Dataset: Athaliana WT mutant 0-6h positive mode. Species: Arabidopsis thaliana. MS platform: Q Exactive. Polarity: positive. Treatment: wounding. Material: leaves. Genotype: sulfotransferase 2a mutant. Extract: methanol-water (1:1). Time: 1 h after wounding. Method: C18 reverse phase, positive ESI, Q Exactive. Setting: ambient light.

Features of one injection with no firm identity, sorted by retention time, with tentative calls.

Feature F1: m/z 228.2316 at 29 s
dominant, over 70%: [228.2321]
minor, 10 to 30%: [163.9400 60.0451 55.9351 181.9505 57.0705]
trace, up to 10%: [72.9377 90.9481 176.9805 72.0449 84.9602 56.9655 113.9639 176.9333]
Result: Likely inorganic or metal-containing ion. A better scan would help confirm this.

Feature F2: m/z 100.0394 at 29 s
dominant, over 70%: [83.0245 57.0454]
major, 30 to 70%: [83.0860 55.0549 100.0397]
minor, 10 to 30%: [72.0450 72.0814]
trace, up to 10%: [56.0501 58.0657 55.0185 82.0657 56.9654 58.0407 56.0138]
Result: Ion formula probably C4H6NO2+. The call may need more than this one scan. Much of the strong signal is not assigned to this ion.

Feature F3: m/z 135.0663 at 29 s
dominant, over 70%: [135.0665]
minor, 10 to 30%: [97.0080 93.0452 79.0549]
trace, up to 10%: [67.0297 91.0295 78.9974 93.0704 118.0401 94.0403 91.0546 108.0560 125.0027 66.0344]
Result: Ion C6H7N4+, likely [M+H]+ of C6H6N4; structure open.
